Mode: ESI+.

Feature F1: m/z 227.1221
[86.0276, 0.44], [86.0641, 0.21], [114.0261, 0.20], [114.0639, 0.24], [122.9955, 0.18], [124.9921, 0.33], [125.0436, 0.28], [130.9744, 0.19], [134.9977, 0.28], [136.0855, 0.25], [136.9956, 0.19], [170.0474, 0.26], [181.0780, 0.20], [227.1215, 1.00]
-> Possibly a dimer of the ion at 114.0639. Retention 2.1 min.

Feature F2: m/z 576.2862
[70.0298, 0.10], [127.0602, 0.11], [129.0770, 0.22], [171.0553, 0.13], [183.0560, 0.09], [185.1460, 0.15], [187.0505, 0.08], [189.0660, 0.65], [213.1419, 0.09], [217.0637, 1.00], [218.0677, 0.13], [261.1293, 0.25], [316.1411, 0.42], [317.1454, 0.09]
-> Unknown. Retention 2.3 min.

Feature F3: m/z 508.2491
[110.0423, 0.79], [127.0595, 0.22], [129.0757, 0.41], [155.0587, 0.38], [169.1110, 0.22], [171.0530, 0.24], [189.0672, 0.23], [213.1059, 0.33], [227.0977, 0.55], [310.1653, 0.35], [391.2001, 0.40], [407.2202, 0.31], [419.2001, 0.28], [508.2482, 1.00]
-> Not annotated. Retention 2.4 min.

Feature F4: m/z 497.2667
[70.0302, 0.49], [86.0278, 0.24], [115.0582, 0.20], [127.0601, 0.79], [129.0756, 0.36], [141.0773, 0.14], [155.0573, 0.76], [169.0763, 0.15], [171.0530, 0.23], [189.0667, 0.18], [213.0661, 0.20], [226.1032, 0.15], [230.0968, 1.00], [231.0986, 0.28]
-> By mass alone: 141.0773 C5H9N4O+. Retention 2.4 min.

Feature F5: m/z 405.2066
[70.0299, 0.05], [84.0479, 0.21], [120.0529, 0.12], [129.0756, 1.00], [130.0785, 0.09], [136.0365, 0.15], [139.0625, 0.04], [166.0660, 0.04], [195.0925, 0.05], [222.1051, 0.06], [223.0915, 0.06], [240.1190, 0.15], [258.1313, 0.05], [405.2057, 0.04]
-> Likely magnesium adduct ion: MgC14H34N2O8Na+. Confidence 0.58. Retention 2.4 min.

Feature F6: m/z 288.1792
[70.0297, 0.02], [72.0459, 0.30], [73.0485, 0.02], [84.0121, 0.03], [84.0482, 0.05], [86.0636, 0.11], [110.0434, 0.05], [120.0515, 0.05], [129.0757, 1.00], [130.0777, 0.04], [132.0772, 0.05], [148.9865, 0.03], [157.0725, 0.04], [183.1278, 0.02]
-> Likely magnesium adduct ion: MgC13H28O5+. Confidence 0.64. Retention 2.4 min.

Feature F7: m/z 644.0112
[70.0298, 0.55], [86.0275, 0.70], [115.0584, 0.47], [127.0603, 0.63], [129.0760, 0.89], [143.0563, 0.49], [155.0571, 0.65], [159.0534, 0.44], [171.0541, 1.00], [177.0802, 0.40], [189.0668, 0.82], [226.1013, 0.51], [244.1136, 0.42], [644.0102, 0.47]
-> No annotation. Retention 2.5 min.

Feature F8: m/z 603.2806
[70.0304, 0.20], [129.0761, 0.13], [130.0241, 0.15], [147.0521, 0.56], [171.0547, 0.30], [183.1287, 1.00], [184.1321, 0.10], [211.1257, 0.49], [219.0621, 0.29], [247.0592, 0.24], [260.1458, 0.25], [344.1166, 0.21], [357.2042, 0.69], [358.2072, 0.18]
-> Not annotated. Retention 2.6 min.

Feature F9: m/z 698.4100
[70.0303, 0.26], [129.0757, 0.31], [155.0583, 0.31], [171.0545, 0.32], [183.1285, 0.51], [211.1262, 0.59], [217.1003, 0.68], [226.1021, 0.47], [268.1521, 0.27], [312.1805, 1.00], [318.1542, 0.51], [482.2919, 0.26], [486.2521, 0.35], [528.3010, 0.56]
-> No confident match or formula. Retention 2.7 min.

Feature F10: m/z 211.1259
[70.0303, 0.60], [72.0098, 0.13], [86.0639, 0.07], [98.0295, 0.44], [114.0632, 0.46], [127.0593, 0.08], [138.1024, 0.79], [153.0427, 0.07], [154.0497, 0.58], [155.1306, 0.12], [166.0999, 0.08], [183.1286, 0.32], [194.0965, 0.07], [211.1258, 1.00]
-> No confident match or formula. Retention 2.7 min.

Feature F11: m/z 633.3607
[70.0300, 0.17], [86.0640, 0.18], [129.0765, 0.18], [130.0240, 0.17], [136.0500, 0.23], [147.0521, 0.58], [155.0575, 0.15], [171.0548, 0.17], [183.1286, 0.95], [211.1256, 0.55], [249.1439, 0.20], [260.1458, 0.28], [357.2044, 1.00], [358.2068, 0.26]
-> By mass alone: 136.0500 C6H6N3O+. Retention 2.8 min.

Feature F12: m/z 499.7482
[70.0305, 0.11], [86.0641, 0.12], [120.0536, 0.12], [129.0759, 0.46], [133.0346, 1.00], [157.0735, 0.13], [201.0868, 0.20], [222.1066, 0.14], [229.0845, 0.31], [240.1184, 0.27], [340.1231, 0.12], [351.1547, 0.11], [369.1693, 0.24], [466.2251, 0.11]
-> Unassigned. Retention 2.8 min.

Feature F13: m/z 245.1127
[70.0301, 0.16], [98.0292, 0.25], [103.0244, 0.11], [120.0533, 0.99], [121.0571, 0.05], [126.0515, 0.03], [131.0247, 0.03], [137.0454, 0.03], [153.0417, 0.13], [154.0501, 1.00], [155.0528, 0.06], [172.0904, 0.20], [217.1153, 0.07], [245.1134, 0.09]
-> Mass differences fit C3H9NO2 to 154.0501. By mass alone: 154.0501 C7H8NO3+. Retention 2.9 min.

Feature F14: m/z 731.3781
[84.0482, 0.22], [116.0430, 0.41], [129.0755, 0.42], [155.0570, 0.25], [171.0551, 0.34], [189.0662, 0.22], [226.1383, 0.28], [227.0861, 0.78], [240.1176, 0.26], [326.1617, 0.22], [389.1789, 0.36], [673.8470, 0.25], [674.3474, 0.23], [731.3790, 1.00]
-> Unassigned. Retention 3.0 min.

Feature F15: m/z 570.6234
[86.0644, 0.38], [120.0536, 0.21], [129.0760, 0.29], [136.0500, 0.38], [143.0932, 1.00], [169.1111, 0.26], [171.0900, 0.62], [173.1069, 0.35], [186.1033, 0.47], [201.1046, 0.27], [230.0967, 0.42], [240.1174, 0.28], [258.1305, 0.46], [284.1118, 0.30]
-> By mass alone: 173.1069 C11H13N2+, 143.0932 C5H11N4O+, 136.0500 C6H6N3O+. Retention 3.0 min.

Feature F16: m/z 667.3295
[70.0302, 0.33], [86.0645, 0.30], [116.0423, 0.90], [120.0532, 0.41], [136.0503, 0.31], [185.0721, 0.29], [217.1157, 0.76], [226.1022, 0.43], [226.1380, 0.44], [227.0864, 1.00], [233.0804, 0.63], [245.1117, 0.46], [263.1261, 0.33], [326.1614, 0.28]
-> Not annotated. Retention 3.1 min.

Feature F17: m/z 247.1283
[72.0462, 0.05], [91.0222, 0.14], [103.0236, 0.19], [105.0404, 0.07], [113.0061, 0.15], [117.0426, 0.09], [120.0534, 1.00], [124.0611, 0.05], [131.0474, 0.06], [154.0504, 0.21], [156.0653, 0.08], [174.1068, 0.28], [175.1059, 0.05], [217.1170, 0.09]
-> By mass alone: 156.0653 C7H10NO3+. Retention 3.2 min.

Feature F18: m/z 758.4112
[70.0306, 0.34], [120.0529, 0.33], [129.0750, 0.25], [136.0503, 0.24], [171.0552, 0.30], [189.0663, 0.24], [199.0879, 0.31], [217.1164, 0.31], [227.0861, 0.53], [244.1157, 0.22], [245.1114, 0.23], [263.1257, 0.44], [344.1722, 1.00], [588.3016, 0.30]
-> Not annotated. Retention 3.2 min.

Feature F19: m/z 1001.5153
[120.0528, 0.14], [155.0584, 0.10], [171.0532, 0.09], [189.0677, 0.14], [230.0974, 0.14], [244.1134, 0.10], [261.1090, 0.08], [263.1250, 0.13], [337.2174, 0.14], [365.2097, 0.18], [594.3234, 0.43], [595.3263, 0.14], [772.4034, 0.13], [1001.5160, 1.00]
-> Not annotated. Retention 3.2 min.

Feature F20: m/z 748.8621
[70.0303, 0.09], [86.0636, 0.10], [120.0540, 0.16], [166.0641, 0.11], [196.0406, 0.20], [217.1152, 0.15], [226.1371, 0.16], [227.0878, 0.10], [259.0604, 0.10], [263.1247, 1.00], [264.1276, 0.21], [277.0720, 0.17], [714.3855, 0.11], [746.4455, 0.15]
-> No confident match or formula. Retention 3.2 min.

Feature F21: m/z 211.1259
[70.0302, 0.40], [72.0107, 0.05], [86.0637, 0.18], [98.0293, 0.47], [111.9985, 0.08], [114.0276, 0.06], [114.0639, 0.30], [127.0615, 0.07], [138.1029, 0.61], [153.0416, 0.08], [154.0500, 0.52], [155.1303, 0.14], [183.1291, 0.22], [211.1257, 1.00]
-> Unknown. Retention 3.3 min.

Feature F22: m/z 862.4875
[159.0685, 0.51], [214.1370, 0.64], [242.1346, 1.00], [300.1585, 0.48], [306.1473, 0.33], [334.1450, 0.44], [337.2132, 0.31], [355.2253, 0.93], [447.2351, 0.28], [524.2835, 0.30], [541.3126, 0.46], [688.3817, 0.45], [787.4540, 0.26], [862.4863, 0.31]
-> Mass differences fit C2H5NO2 to 787.4540. Retention 3.6 min.

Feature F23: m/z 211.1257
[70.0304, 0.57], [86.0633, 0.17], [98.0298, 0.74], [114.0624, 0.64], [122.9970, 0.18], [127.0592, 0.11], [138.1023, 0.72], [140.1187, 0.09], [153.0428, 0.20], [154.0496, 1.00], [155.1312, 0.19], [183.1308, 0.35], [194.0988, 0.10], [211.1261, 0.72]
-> Mass differences fit CO to 183.1308. Retention 3.7 min.

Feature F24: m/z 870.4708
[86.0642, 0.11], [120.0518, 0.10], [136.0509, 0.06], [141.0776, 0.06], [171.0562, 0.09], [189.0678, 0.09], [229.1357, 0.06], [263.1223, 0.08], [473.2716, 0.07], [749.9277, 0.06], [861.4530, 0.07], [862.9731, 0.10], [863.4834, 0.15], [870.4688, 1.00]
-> Not annotated. Retention 3.8 min.

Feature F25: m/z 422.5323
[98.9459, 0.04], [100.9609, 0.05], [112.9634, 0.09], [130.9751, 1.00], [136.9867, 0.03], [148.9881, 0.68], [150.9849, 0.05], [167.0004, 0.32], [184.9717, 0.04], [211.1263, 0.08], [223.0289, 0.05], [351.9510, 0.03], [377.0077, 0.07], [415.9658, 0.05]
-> Reads as inorganic or metal-containing ion. Confidence 0.80. Retention 4.0 min.

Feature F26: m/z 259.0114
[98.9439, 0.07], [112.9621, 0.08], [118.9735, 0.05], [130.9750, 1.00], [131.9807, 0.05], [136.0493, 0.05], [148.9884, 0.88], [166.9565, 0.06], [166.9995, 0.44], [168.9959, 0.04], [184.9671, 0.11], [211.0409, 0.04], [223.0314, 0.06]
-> Reads as inorganic or metal-containing ion. A better scan would help confirm this. Confidence 0.76. Retention 4.1 min.

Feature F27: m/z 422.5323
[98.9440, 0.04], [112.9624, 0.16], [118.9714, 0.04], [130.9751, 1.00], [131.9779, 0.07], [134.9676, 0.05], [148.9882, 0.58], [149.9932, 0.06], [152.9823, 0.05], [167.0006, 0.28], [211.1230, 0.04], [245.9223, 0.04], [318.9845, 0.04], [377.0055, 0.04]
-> Reads as inorganic or metal-containing ion. Confidence 0.80. Retention 4.5 min.

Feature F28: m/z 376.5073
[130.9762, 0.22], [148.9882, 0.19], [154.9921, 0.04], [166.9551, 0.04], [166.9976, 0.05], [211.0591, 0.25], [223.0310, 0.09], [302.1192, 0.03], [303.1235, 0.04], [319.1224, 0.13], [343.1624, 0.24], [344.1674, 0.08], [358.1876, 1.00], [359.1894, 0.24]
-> Reads as inorganic or metal-containing ion. A better scan would help confirm this. Confidence 0.78. Retention 4.6 min.

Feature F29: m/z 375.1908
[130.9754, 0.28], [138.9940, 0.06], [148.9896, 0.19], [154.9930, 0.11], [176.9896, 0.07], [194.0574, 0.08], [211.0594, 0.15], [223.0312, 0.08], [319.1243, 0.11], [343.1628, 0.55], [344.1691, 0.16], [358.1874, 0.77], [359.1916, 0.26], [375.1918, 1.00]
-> Tentative composition C20H27N2O5+. This ion alone may not settle the call. Retention 4.6 min.

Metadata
Sample origin: Staphylococcus sp.
Instrument: impact HD
Material: culture extract of skin isolate
Extract: SPE HLB, 100% MeOH elution
Medium: TSB
Setting: human skin isolate
Dataset: Human Skin Microbiome Isolates
Repository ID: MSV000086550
